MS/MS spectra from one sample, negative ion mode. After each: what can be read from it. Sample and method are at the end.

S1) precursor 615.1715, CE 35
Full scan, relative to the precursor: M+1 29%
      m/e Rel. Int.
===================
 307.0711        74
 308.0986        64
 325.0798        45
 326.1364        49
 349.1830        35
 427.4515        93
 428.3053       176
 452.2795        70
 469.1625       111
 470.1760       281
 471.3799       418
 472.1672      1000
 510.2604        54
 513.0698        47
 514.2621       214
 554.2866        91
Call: The ion is C30H31O14-. This scan alone may not settle the call. Some main peaks are unassigned, so the spectrum may be mixed. Elutes at 3551 s.

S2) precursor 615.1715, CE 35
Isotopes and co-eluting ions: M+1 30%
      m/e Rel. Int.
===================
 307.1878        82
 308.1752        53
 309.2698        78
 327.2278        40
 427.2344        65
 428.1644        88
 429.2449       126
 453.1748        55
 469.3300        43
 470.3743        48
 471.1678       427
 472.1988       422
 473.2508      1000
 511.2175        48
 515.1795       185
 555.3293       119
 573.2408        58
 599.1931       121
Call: The ion is C30H31O14-. This scan alone may not settle the call. Some main peaks are unassigned, so the spectrum may be mixed. Elutes at 3557 s.

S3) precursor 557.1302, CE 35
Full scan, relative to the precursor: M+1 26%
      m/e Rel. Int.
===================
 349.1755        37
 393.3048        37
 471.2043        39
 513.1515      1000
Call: Ion formula probably C27H25O13-. This scan alone may not settle the call. Some main peaks are unassigned, so the spectrum may be mixed. Elutes at 3558 s.

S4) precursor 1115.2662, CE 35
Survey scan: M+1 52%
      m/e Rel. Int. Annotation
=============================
 986.2871        31
1027.3369       109
1028.2570      1000 C51H48O23-•
1029.6143        32
1071.8534       292
Call: Ion formula probably C54H51O26-. This ion alone may not settle the call. Elutes at 3543 s.

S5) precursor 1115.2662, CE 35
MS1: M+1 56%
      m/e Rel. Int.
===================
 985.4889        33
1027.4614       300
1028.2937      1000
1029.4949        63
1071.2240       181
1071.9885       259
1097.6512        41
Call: Ion formula probably C54H51O26-. This ion alone may not settle the call. Some main peaks are unassigned, so the spectrum may be mixed. Elutes at 3549 s.

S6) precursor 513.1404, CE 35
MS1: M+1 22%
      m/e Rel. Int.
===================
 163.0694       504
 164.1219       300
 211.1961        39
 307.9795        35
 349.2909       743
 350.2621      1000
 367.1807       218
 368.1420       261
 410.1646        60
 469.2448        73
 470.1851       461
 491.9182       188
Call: The ion is C26H25O11-. This scan alone may not settle the call. Some main peaks are unassigned, so the spectrum may be mixed. Elutes at 3538 s.

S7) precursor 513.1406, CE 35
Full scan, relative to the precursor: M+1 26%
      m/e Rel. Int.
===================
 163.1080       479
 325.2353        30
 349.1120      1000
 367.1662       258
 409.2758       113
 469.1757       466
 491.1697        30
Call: The ion is C26H25O11-. This scan alone may not settle the call. Some main peaks are unassigned, so the spectrum may be mixed. Elutes at 3551 s.

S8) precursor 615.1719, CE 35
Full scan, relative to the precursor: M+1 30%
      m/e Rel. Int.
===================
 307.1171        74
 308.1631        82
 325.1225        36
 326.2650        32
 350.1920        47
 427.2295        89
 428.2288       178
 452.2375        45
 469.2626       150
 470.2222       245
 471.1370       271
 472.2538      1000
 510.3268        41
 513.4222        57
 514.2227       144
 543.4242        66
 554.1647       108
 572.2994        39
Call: The ion is C30H31O14-. This scan alone may not settle the call. Some main peaks are unassigned, so the spectrum may be mixed. Elutes at 3547 s.

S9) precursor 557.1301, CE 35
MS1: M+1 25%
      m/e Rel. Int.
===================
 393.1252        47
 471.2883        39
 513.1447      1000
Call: Ion formula probably C27H25O13-. This scan alone may not settle the call. Elutes at 3556 s.

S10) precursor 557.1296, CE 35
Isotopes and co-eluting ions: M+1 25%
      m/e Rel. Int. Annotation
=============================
 471.2541        32
 513.0665      1000 C24H17O13- loss of C3H8
 514.1638       392
 535.4224        74
Call: Likely formula C27H26O13 ([M-H]-, ion C27H25O13-). This scan alone may not settle the call. Elutes at 3541 s.

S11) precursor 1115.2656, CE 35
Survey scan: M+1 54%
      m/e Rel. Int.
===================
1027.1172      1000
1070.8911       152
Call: Ion formula probably C54H51O26-. This ion alone may not settle the call. Some main peaks are unassigned, so the spectrum may be mixed. Elutes at 3540 s.

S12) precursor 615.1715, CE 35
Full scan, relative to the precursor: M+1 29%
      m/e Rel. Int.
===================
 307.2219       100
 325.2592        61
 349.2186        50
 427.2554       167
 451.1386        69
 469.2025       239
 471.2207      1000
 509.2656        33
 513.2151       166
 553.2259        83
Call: The ion is C30H31O14-. This scan alone may not settle the call. Some main peaks are unassigned, so the spectrum may be mixed. Elutes at 3551 s.

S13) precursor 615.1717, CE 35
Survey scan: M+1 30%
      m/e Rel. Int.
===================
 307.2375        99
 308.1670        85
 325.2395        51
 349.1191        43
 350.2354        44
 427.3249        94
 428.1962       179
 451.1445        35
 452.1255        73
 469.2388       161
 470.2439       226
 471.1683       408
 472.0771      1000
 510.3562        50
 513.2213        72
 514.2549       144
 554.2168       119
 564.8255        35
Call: The ion is C30H31O14-. This scan alone may not settle the call. Some main peaks are unassigned, so the spectrum may be mixed. Elutes at 3548 s.

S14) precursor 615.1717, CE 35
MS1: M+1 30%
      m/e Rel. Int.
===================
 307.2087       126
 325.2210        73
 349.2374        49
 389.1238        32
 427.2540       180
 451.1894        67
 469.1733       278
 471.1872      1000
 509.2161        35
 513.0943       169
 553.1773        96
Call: The ion is C30H31O14-. This scan alone may not settle the call. Some main peaks are unassigned, so the spectrum may be mixed. Elutes at 3548 s.

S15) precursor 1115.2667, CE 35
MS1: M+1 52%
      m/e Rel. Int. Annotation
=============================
 986.1547        33
1027.2310       225
1028.2064      1000 C53H40O22-•
1071.3053       209
1072.1019       237
Call: Ion formula probably C54H51O26-. This ion alone may not settle the call. Elutes at 3546 s.

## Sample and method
Listed for the study as a whole: Petroselinum crispum, blank sample
MS platform: LTQ-FT (Thermo Fisher Scientific)
Sample metadata: cultivar: Paramount; tissue: shoot; treatment: greenhouse grown, 34S labeled
Dataset: LC-MS analysis of parsley
